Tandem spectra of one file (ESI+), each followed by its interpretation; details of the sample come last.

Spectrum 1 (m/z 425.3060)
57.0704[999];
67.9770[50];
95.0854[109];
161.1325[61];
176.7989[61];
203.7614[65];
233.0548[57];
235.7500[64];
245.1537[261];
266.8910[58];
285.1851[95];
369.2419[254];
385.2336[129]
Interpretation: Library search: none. Formula candidates: C28H41O3+ (61% of fragment height). By mass alone: 161.1325 C12H17+, 95.0854 C7H11+, 57.0704 C4H9+. It comes off at 519 s.

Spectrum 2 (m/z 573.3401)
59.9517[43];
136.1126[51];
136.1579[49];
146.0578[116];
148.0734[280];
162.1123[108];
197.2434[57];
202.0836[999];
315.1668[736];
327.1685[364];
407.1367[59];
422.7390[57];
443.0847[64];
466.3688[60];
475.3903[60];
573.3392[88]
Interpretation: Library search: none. Formula: undetermined. By mass alone: 162.1123 C7H16NO3+, 136.1126 C9H14N+. It comes off at 349 s.

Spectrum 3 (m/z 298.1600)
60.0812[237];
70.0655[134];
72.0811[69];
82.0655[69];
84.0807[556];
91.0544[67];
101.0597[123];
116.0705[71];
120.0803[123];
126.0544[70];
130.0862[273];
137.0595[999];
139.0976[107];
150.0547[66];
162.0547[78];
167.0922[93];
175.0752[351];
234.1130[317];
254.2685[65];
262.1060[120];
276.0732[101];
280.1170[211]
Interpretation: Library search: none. Formula: undetermined. By mass alone: 139.0976 C6H11N4+, 130.0862 C6H12NO2+, 120.0803 C8H10N+, 116.0705 C5H10NO2+, 101.0597 C5H9O2+, 91.0544 C7H7+, 84.0807 C5H10N+, 82.0655 C5H8N+, 72.0811 C4H10N+, 70.0655 C4H8N+, 60.0812 C3H10N+. Commonly read as 84.0807 (lysine or pipecolate immonium), though other structures fit. It comes off at 34 s.

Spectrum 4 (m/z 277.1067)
84.0809[40];
105.0700[23];
107.0492[42] C7H7O+ (C8H10O4 lost);
133.0647[846] C9H9O+ (C6H8O4 lost);
134.0682[23];
139.0389[999] C7H7O3+ (C8H10O2 lost);
259.0961[139] C15H15O4+ (H2O lost)
Interpretation: Tentatively Oc1cccc(CC(O)Cc2c(O)cc(O)cc2O)c1 (C15H16O5, [M+H]+). It comes off at 175 s.
Chance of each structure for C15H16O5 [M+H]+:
  Oc1cccc(CC(O)Cc2c(O)cc(O)cc2O)c1, p=0.68
  OC1=CCC(C2Oc3cc(O)cc(O)c3CC2O)C=C1, p=0.08
  not listed, p=0.24

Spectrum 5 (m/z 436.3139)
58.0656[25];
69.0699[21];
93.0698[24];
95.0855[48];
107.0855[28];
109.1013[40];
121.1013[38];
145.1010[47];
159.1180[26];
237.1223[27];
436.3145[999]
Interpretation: Tentative composition C26H43O5+. What was isolated is the M+1 isotope of that ion. It comes off at 355 s.

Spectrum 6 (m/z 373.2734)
60.0813[63];
81.0706[37];
84.9592[36];
85.0285[999] C4H5O2+;
86.0322[47];
86.0604[48];
94.0650[42];
133.1010[39];
149.0961[596] C10H13O+;
189.1275[51] C13H17O+ (C11H20O2 lost);
255.2311[68] C16H31O2+ (C8H6O lost);
278.3211[38];
300.0469[44];
310.2738[71];
333.2059[61];
354.6929[56];
373.2713[63] C24H37O3+ precursor
Interpretation: Tentative composition C24H37O3+. It comes off at 363 s.
Chance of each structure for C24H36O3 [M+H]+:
  C=C(CO)C(=O)OCCCc1ccc2c(c1)CCC(CCCCCCC)C2, p=0.10
  3-Ethoxyandrosta-3,5-dien-17beta-ol propanoate, CCOC1=CC2=CCC3C(CCC4(C)C(OC(=O)CC)CCC34)C2(C)CC1, p=0.09
  C=C(CO)C(=O)OCCCC1CCC(c2ccc(CCCCC)cc2)CC1, p=0.07
  not listed, p=0.74

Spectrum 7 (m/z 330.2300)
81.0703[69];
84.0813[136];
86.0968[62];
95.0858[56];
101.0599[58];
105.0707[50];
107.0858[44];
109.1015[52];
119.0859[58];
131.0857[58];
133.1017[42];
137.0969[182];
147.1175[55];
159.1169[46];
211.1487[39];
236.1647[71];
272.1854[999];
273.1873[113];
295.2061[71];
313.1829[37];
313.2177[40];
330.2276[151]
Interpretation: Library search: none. Formula: undetermined. By mass alone: 119.0859 C9H11+, 109.1015 C8H13+, 101.0599 C5H9O2+, 95.0858 C7H11+, 86.0968 C5H12N+, 84.0813 C5H10N+, 81.0703 C6H9+. It comes off at 176 s.

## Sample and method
Organism: Mus musculus
MS platform: Q Exactive
Time: surgery
Method: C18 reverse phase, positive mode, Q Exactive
Material: stool
Sleep: ad libitum
Latitude and longitude as deposited: 42.06 N, 87.67 W
Strain: C57BL/6N
Extract: methanol-water (1:1)
Treatment: MV
Project: ONR Primary - Stool
Keywords: sleep, GNPS, ONR, Stool, Metabolomics
MassIVE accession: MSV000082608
